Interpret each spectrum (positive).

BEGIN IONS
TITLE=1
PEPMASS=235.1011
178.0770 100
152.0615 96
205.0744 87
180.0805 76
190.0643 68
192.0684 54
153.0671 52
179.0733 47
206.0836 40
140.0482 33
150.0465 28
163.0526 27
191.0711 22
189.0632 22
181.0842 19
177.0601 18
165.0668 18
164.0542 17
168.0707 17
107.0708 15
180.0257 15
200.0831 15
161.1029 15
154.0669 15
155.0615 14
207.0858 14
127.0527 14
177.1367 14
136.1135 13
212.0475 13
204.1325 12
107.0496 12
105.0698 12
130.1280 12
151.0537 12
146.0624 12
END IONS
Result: By mass alone: 107.0708 C4H11O3+, 105.0698 C8H9+. Observed at 182 s.

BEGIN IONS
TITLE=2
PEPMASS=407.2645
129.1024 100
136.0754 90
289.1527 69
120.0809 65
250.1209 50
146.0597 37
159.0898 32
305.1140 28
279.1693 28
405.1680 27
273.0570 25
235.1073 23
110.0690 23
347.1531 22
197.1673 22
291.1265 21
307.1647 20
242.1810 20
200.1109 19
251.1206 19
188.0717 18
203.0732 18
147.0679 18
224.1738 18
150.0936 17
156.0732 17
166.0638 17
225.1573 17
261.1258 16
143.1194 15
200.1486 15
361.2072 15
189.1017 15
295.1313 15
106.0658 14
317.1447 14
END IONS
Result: By mass alone: 120.0809 C8H10N+, 106.0658 C7H8N+. Possible markers: 120.0809 (phenylalanine immonium). Observed at 187 s.

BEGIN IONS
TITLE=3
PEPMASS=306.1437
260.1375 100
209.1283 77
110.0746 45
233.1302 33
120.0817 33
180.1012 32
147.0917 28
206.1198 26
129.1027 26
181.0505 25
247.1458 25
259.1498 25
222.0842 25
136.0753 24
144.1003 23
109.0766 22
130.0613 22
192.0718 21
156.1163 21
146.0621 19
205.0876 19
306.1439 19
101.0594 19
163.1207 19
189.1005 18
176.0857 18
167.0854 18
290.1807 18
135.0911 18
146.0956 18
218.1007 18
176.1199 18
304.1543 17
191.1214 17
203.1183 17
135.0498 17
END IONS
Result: Neutral losses: CH2O2 to 260.1375. By mass alone: 135.0911 C8H11N2+, 120.0817 C8H10N+, 109.0766 C6H9N2+. Possible markers: 120.0817 (phenylalanine immonium). Observed at 192 s.

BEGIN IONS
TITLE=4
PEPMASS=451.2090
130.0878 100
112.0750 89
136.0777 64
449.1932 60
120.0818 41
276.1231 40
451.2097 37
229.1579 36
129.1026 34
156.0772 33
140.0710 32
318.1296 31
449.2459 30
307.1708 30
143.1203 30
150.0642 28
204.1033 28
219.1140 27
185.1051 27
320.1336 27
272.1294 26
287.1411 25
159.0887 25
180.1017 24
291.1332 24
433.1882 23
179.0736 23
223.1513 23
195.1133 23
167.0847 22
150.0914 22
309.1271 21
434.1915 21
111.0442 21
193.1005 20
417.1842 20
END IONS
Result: By mass alone: 120.0818 C8H10N+. Possible markers: 120.0818 (phenylalanine immonium). Observed at 214 s.

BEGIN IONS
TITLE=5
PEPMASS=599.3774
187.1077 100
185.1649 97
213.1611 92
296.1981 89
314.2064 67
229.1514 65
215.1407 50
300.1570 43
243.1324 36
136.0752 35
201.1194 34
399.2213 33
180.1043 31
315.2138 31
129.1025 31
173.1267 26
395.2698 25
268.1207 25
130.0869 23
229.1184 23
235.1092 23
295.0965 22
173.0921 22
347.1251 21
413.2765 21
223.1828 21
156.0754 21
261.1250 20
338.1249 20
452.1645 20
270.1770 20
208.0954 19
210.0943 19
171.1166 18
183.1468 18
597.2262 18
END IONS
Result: By mass alone: 171.1166 C13H15+, 130.0869 C6H12NO2+. Observed at 216 s.

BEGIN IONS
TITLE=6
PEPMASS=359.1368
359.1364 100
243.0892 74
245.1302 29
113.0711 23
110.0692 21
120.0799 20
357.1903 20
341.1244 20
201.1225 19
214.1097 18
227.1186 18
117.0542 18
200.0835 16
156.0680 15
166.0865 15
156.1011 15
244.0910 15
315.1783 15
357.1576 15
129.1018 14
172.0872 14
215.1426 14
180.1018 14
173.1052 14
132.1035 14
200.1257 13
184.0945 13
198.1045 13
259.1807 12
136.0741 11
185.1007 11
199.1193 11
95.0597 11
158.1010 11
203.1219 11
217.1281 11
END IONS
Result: Neutral losses: H2O to 341.1244. By mass alone: 117.0542 C5H9O3+, 113.0711 C5H9N2O+. Formula candidates: C17H19N4O5+, score 0.16. Observed at 217 s.

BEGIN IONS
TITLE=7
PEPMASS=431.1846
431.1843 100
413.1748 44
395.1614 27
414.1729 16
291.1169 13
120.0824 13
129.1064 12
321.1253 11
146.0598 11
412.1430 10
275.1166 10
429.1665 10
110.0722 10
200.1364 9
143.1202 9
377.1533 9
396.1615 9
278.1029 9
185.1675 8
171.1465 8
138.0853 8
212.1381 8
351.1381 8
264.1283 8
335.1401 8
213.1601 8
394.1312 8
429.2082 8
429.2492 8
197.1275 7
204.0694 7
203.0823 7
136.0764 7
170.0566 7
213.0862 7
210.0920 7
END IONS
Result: Neutral losses: H2O to 413.1748, 2 H2O to 395.1614, 3 H2O to 377.1533. By mass alone: 136.0764 C8H10NO+. Possible markers: 136.0764 (tyrosine immonium). Observed at 220 s.

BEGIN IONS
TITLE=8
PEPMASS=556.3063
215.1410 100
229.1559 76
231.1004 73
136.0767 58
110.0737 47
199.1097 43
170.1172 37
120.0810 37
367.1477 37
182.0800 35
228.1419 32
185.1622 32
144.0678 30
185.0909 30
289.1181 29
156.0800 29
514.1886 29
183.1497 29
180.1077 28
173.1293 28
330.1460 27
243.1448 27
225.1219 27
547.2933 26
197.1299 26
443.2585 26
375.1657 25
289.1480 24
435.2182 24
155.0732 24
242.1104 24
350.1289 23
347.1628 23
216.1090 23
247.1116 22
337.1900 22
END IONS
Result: By mass alone: 136.0767 C8H10NO+, 120.0810 C8H10N+. Possible markers: 136.0767 (tyrosine immonium), 120.0810 (phenylalanine immonium). Observed at 228 s.

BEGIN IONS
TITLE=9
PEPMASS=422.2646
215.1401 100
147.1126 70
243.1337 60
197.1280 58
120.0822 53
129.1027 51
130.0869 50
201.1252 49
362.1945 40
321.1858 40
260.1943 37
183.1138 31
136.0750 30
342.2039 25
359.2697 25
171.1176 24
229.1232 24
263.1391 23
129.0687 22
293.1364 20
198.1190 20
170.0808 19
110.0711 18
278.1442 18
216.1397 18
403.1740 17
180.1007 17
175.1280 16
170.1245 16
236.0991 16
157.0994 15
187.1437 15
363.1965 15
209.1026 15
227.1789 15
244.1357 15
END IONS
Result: By mass alone: 171.1176 C13H15+, 147.1126 C6H15N2O2+, 130.0869 C6H12NO2+. Formula candidates: C22H36N3O5+, score 0.16. Observed at 232 s.

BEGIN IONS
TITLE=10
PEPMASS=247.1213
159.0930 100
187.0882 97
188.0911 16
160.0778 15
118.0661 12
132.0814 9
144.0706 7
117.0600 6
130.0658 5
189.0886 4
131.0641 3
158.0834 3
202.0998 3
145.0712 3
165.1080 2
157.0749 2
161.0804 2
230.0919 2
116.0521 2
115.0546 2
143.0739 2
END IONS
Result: By mass alone: 132.0814 C9H10N+, 118.0661 C8H8N+. Observed at 237 s.

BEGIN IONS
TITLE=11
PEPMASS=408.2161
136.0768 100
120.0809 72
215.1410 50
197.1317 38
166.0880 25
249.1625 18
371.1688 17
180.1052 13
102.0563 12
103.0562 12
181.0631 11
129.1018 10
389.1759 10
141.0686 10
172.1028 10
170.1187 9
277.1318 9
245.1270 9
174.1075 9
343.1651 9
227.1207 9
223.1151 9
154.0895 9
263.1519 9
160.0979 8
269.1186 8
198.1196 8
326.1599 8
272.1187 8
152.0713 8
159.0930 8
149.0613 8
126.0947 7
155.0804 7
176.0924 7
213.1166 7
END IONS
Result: By mass alone: 170.1187 C9H16NO2+, 152.0713 C8H10NO2+, 136.0768 C8H10NO+, 120.0809 C8H10N+. Possible markers: 136.0768 (tyrosine immonium), 120.0809 (phenylalanine immonium). Observed at 238 s.

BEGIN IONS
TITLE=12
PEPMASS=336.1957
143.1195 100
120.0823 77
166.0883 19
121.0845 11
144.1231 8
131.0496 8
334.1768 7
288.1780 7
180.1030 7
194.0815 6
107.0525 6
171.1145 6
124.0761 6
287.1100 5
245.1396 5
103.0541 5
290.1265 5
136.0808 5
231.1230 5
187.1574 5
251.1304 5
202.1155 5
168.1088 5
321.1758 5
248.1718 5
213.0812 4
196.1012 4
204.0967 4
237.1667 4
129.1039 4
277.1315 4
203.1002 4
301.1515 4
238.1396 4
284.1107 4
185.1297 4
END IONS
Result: By mass alone: 124.0761 C7H10NO+, 103.0541 C8H7+. Observed at 241 s.

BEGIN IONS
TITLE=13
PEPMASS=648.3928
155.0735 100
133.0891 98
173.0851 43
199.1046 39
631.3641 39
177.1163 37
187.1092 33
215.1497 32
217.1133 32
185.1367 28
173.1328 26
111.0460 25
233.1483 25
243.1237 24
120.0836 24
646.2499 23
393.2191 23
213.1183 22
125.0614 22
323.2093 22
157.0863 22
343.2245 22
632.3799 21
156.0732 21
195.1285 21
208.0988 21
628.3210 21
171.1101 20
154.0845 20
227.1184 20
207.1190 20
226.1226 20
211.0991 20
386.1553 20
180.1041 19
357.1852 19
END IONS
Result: Neutral losses: NH3 to 631.3641. By mass alone: 173.1328 C13H17+. Observed at 244 s.

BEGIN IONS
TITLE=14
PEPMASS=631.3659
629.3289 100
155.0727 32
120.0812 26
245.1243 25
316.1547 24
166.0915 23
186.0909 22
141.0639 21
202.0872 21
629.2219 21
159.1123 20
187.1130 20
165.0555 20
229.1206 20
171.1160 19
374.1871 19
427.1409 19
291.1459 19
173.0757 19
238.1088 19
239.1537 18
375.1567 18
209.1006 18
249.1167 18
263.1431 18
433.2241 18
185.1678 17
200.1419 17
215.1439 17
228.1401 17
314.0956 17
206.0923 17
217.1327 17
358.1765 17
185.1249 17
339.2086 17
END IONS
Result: By mass alone: 120.0812 C8H10N+. Possible markers: 120.0812 (phenylalanine immonium). Observed at 244 s.

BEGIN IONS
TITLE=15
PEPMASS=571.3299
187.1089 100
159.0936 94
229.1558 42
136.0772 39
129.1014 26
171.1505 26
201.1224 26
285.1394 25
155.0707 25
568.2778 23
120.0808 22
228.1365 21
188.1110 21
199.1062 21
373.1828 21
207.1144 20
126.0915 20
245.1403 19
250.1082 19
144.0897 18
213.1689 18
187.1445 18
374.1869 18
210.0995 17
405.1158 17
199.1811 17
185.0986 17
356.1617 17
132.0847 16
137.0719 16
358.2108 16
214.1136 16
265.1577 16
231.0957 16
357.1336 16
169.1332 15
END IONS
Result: By mass alone: 155.0707 C8H11O3+, 120.0808 C8H10N+. Possible markers: 120.0808 (phenylalanine immonium). Observed at 249 s.

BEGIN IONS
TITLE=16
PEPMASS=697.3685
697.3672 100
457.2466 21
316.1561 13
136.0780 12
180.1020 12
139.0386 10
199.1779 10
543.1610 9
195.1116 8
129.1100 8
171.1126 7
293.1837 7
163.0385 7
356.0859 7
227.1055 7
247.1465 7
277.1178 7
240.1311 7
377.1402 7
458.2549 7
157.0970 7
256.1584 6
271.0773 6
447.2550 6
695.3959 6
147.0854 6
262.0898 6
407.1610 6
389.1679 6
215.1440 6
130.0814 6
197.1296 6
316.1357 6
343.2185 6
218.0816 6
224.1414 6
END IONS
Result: Best ion formula, uncertain: C30H58NaO16+. This ion alone may not settle the call. Observed at 252 s.

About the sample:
Source: Homo sapiens
MS platform: maXis
Study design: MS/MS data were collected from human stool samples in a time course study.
Material: stool
Method: maXis instrument, MS/MS
Dataset: Human Stool Study from Human Stool
